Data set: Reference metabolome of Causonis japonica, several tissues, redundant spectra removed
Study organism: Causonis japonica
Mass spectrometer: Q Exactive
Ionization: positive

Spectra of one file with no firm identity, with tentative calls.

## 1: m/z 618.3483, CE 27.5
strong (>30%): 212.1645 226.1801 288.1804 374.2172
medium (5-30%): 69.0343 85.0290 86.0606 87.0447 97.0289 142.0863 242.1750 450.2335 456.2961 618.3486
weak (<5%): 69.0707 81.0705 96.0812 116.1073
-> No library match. Tentative formulas, best first: C30H52NO12+ (score 0.65, explains 100%). If C30H52NO12+: main product ions: 456.2961 C24H42NO7+, 450.2335 C20H36NO10+, 374.2172 C18H32NO7+, 288.1804 C14H26NO5+, 242.1750 C13H24NO3+, 226.1801 C13H24NO2+, 212.1645 C12H22NO2+, 97.0289 C5H5O2+, 87.0447 C4H7O2+, 85.0290 C4H5O2+, 81.0705 C6H9+, 69.0343 C4H5O+. Neutral losses: C6H10O5 to 456.2961.

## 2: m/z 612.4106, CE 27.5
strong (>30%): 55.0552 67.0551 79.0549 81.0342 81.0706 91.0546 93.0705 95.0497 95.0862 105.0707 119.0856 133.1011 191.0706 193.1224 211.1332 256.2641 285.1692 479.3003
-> Tentative composition C33H58NO9+. Confidence 0.63.
Fragment ions: 55.0552 C4H7+; 67.0551 C5H7+; 79.0549 C6H7+; 81.0342 C5H5O+; 81.0706 C6H9+; 91.0546 C7H7+; 93.0705 C7H9+; 95.0497 C6H7O+; 95.0862 C7H11+; 105.0707 C8H9+; 119.0856 C9H11+; 133.1011 C10H13+; 191.0706 C11H11O3+; 193.1224 C12H17O2+; 211.1332 C12H19O3+; 256.2641 C16H34NO+; 479.3003 C27H43O7+ loss of C6H15NO2

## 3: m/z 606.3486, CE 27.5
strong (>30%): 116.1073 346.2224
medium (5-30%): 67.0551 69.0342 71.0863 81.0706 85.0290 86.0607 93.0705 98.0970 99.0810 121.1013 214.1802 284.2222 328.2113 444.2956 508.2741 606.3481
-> Tentative composition C29H52NO12+. Confidence 0.63.
Fragment ions: 67.0551 C5H7+; 69.0342 C4H5O+; 71.0863 C5H11+; 81.0706 C6H9+; 85.0290 C4H5O2+; 86.0607 C4H8NO+; 93.0705 C7H9+; 98.0970 C6H12N+; 99.0810 C6H11O+; 116.1073 C6H14NO+; 121.1013 C9H13+; 214.1802 C12H24NO2+; 284.2222 C16H30NO3+; 328.2113 C17H30NO5+; 346.2224 C17H32NO6+; 444.2956 C23H42NO7+ loss of C6H10O5; 606.3481 C29H52NO12+ (precursor)

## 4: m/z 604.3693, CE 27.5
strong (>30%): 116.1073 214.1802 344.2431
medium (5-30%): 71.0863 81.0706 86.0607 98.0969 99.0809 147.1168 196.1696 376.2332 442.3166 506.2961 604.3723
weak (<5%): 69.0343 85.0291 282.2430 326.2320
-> Tentative composition C30H54NO11+. Confidence 0.56.
Fragment ions: 69.0343 C4H5O+; 71.0863 C5H11+; 81.0706 C6H9+; 85.0291 C4H5O2+; 86.0607 C4H8NO+; 98.0969 C6H12N+; 99.0809 C6H11O+; 116.1073 C6H14NO+; 147.1168 C11H15+; 196.1696 C12H22NO+; 214.1802 C12H24NO2+; 282.2430 C17H32NO2+; 344.2431 C18H34NO5+; 376.2332 C18H34NO7+; 442.3166 C24H44NO6+ loss of C6H10O5; 506.2961 C24H44NO10+ loss of C6H10O; 604.3723 C30H54NO11+ (precursor)

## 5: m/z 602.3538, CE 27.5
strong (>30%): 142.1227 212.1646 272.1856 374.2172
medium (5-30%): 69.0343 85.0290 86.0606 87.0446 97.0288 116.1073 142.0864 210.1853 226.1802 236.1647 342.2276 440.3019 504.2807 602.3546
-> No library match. Tentative formulas, best first: C30H52NO11+ (score 0.77, explains 100%). If C30H52NO11+: main product ions: 504.2807 C24H42NO10+, 440.3019 C24H42NO6+, 374.2172 C18H32NO7+, 342.2276 C18H32NO5+, 272.1856 C14H26NO4+, 236.1647 C14H22NO2+, 226.1802 C13H24NO2+, 212.1646 C12H22NO2+, 210.1853 C13H24NO+, 97.0288 C5H5O2+, 87.0446 C4H7O2+, 85.0290 C4H5O2+, 69.0343 C4H5O+.

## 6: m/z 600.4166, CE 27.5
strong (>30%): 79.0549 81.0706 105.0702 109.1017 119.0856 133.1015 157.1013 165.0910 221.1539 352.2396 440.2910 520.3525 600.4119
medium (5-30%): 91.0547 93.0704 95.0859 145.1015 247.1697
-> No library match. Formula: undetermined. By mass alone: 157.1013 C12H13+, 145.1015 C11H13+, 133.1015 C10H13+, 119.0856 C9H11+, 109.1017 C8H13+, 105.0702 C8H9+, 95.0859 C7H11+, 93.0704 C7H9+, 91.0547 C7H7+, 81.0706 C6H9+, 79.0549 C6H7+.

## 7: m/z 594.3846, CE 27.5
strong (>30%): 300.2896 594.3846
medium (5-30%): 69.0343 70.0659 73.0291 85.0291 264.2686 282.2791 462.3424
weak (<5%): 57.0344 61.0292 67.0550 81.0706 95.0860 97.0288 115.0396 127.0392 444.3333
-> Tentative composition C29H56NO11+. Confidence 0.63.
Fragment ions: 57.0344 C3H5O+; 61.0292 C2H5O2+; 67.0550 C5H7+; 69.0343 C4H5O+; 70.0659 C4H8N+; 73.0291 C3H5O2+; 81.0706 C6H9+; 85.0291 C4H5O2+; 95.0860 C7H11+; 97.0288 C5H5O2+; 115.0396 C5H7O3+; 127.0392 C6H7O3+; 264.2686 C18H34N+; 282.2791 C18H36NO+; 300.2896 C18H38NO2+; 444.3333 C24H46NO6+ loss of C5H10O5; 462.3424 C24H48NO7+ loss of C5H8O4; 594.3846 C29H56NO11+ (precursor)

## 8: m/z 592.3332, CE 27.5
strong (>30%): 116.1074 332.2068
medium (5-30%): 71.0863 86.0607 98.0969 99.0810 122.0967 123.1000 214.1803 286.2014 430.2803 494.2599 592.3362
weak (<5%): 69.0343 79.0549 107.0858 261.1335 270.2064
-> Tentative composition C28H50NO12+. Confidence 0.78.
Fragment ions: 69.0343 C4H5O+; 71.0863 C5H11+; 79.0549 C6H7+; 86.0607 C4H8NO+; 98.0969 C6H12N+; 99.0810 C6H11O+; 107.0858 C8H11+; 116.1074 C6H14NO+; 122.0967 C8H12N+; 214.1803 C12H24NO2+; 261.1335 C12H21O6+; 270.2064 C15H28NO3+; 286.2014 C15H28NO4+; 332.2068 C16H30NO6+; 430.2803 C22H40NO7+ loss of C6H10O5; 494.2599 C22H40NO11+ loss of C6H10O; 592.3362 C28H50NO12+ (precursor)

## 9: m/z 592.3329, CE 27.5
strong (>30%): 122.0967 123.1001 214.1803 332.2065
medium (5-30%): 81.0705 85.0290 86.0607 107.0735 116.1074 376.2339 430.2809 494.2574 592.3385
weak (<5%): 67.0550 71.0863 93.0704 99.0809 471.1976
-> Tentative composition C28H50NO12+. Confidence 0.78.
Fragment ions: 67.0550 C5H7+; 71.0863 C5H11+; 81.0705 C6H9+; 85.0290 C4H5O2+; 86.0607 C4H8NO+; 93.0704 C7H9+; 99.0809 C6H11O+; 107.0735 C7H9N+•; 116.1074 C6H14NO+; 122.0967 C8H12N+; 214.1803 C12H24NO2+; 332.2065 C16H30NO6+; 376.2339 C18H34NO7+; 430.2809 C22H40NO7+ loss of C6H10O5; 592.3385 C28H50NO12+ (precursor)

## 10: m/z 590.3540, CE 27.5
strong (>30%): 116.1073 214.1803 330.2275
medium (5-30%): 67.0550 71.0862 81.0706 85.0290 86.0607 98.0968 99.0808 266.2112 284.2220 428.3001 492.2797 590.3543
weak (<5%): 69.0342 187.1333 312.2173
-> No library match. Tentative formulas, best first: C29H52NO11+ (score 0.78, explains 100%). If C29H52NO11+: fragments: 492.2797 C23H42NO10+, 428.3001 C23H42NO6+, 330.2275 C17H32NO5+, 312.2173 C17H30NO4+, 284.2220 C16H30NO3+, 266.2112 C16H28NO2+, 214.1803 C12H24NO2+, 187.1333 C10H19O3+, 99.0808 C6H11O+, 85.0290 C4H5O2+, 81.0706 C6H9+, 71.0862 C5H11+, 69.0342 C4H5O+, 67.0550 C5H7+.

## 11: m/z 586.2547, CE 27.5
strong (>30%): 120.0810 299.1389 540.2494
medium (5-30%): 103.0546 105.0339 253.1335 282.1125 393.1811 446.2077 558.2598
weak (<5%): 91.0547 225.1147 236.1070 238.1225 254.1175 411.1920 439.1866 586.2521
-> Tentative composition C33H36N3O7+. Confidence 0.81.
Fragment ions: 103.0546 C8H7+; 105.0339 C7H5O+; 120.0810 C8H10N+; 236.1070 C16H14NO+; 253.1335 C16H17N2O+; 282.1125 C17H16NO3+; 299.1389 C17H19N2O3+; 393.1811 C23H25N2O4+ loss of C10H11NO3; 411.1920 C23H27N2O5+ loss of C10H9NO2; 446.2077 C26H28N3O4+ loss of C7H8O3; 540.2494 C32H34N3O5+ loss of CH2O2; 558.2598 C32H36N3O6+ loss of CO; 586.2521 C33H36N3O7+ (precursor)

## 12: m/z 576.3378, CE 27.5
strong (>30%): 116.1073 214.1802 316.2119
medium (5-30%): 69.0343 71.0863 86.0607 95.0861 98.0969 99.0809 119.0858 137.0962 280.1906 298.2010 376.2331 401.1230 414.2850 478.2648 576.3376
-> Tentative composition C28H50NO11+. Confidence 0.81.
Fragment ions: 69.0343 C4H5O+; 71.0863 C5H11+; 86.0607 C4H8NO+; 95.0861 C7H11+; 98.0969 C6H12N+; 99.0809 C6H11O+; 116.1073 C6H14NO+; 119.0858 C9H11+; 137.0962 C9H13O+; 214.1802 C12H24NO2+; 280.1906 C16H26NO3+; 298.2010 C16H28NO4+; 316.2119 C16H30NO5+; 376.2331 C18H34NO7+; 414.2850 C22H40NO6+ loss of C6H10O5; 478.2648 C22H40NO10+ loss of C6H10O; 576.3376 C28H50NO11+ (precursor)

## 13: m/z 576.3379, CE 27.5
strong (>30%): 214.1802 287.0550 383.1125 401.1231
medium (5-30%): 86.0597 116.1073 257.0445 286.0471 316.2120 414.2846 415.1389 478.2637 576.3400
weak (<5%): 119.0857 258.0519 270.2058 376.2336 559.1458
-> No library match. Formula: undetermined. By mass alone: 116.1073 C6H14NO+, 86.0597 C4H8NO+.

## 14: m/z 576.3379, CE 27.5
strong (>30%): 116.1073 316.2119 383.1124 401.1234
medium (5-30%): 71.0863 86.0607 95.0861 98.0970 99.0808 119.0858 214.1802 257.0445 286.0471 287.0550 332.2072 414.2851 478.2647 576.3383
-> Tentative composition C28H50NO11+. Confidence 0.81.
Fragment ions: 71.0863 C5H11+; 86.0607 C4H8NO+; 95.0861 C7H11+; 98.0970 C6H12N+; 99.0808 C6H11O+; 116.1073 C6H14NO+; 119.0858 C9H11+; 214.1802 C12H24NO2+; 257.0445 C14H9O5+; 287.0550 C15H11O6+; 316.2119 C16H30NO5+; 332.2072 C16H30NO6+; 414.2851 C22H40NO6+ loss of C6H10O5; 478.2647 C22H40NO10+ loss of C6H10O; 576.3383 C28H50NO11+ (precursor)

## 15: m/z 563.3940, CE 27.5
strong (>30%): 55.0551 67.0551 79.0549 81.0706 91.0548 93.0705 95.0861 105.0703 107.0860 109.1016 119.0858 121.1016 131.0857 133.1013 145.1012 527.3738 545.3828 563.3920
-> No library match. Formula: undetermined. Neutral losses: 2 H2O to 527.3738. By mass alone: 145.1012 C11H13+, 133.1013 C10H13+, 131.0857 C10H11+, 121.1016 C9H13+, 119.0858 C9H11+, 109.1016 C8H13+, 107.0860 C8H11+, 105.0703 C8H9+, 95.0861 C7H11+, 93.0705 C7H9+, 91.0548 C7H7+, 81.0706 C6H9+, 79.0549 C6H7+.
